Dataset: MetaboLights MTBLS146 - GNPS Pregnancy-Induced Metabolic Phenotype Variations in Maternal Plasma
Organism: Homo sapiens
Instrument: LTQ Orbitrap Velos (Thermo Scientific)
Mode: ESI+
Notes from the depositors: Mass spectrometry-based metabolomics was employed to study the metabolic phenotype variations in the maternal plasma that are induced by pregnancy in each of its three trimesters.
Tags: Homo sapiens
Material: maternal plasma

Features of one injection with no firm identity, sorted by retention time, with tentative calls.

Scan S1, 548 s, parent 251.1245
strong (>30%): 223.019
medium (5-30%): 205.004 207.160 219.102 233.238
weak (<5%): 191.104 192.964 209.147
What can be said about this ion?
The ion is C12H20NaO4+. This ion alone may not settle the call. Much of the strong signal is not assigned to this ion.

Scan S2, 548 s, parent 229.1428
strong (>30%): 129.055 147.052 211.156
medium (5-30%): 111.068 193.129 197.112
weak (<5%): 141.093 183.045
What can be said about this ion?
Ion formula probably C12H21O4+. A better scan would help confirm this. Much of the strong signal is not assigned to this ion.

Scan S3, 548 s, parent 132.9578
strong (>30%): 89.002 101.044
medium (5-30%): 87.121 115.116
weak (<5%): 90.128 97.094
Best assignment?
Reads as inorganic or metal-containing ion. A better scan would help confirm this. (p = 0.59)

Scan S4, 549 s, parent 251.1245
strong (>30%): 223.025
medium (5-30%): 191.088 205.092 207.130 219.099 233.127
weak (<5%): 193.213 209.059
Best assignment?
The ion is C12H20NaO4+. This ion alone may not settle the call. Much of the strong signal is not assigned to this ion.

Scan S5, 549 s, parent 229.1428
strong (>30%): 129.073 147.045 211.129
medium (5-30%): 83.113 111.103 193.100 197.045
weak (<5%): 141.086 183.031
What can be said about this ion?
Ion formula probably C12H21O4+. A better scan would help confirm this. Much of the strong signal is not assigned to this ion.

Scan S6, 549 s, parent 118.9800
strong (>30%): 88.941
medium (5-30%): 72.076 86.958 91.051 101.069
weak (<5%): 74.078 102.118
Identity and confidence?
Reads as inorganic or metal-containing ion. (p = 0.80)

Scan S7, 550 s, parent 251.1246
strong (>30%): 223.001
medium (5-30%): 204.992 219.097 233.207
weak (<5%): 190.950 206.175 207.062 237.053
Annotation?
Ion formula probably C12H20NaO4+. This ion alone may not settle the call. Much of the strong signal is not assigned to this ion.

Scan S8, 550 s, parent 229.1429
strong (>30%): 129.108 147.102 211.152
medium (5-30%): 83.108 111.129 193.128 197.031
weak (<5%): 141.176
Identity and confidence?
Ion formula probably C12H21O4+. A better scan would help confirm this. Much of the strong signal is not assigned to this ion.

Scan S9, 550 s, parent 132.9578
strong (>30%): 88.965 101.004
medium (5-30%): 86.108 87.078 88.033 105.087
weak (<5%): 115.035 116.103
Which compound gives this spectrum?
Reads as inorganic or metal-containing ion. A better scan would help confirm this. (p = 0.73)

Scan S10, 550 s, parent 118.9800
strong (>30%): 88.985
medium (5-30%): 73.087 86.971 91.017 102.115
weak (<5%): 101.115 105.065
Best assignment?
Reads as inorganic or metal-containing ion. A better scan would help confirm this. (p = 0.78)

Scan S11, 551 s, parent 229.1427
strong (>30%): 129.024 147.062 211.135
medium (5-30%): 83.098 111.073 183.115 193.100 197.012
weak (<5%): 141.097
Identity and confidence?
Ion formula probably C12H21O4+. A better scan would help confirm this. Much of the strong signal is not assigned to this ion.

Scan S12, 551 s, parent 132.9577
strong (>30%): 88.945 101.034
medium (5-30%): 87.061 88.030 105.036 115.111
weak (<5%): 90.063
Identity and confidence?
Reads as inorganic or metal-containing ion. A better scan would help confirm this. (p = 0.74)

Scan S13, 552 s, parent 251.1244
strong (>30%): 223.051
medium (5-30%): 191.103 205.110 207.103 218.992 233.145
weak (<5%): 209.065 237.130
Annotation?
Ion formula probably C12H20NaO4+. This ion alone may not settle the call. Much of the strong signal is not assigned to this ion.

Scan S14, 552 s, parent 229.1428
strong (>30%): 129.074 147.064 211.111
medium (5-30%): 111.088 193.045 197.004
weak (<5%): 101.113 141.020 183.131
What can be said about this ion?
Ion formula probably C12H21O4+. A better scan would help confirm this. Much of the strong signal is not assigned to this ion.

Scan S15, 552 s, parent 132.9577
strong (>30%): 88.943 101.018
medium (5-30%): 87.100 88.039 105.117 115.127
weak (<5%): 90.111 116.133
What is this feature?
Reads as inorganic or metal-containing ion. A better scan would help confirm this. (p = 0.71)

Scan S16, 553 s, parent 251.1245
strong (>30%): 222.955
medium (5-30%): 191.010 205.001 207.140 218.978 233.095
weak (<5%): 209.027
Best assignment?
Ion formula probably C12H20NaO4+. This ion alone may not settle the call. Much of the strong signal is not assigned to this ion.

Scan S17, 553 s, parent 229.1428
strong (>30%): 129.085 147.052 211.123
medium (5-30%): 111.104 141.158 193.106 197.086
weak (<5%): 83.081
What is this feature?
Ion formula probably C12H21O4+. A better scan would help confirm this. Much of the strong signal is not assigned to this ion.

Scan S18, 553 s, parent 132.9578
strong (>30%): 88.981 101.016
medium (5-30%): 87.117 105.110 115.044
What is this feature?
Reads as inorganic or metal-containing ion. A better scan would help confirm this. (p = 0.74)

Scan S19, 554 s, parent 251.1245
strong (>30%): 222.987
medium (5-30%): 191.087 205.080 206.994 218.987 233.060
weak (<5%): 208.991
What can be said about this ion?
Ion formula probably C12H20NaO4+. This ion alone may not settle the call. Much of the strong signal is not assigned to this ion.

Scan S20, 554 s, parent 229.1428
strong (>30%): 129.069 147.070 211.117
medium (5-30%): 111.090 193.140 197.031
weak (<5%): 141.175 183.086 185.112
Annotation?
Ion formula probably C12H21O4+. A better scan would help confirm this. Much of the strong signal is not assigned to this ion.

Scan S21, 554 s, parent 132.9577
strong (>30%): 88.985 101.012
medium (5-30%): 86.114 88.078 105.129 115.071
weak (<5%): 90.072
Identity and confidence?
Reads as inorganic or metal-containing ion. A better scan would help confirm this. (p = 0.67)

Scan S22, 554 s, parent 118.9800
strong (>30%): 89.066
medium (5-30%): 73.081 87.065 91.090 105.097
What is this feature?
Reads as inorganic or metal-containing ion. A better scan would help confirm this. (p = 0.78)

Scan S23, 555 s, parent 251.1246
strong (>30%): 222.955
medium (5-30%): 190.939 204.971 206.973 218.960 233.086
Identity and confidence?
Ion formula probably C12H20NaO4+. This ion alone may not settle the call. Much of the strong signal is not assigned to this ion.

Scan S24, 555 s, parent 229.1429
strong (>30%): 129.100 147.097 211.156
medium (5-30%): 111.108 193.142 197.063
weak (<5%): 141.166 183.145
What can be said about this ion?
Ion formula probably C12H21O4+. A better scan would help confirm this. Much of the strong signal is not assigned to this ion.

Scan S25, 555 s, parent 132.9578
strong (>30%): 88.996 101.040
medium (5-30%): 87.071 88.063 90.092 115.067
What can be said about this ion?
Reads as inorganic or metal-containing ion. A better scan would help confirm this. (p = 0.68)
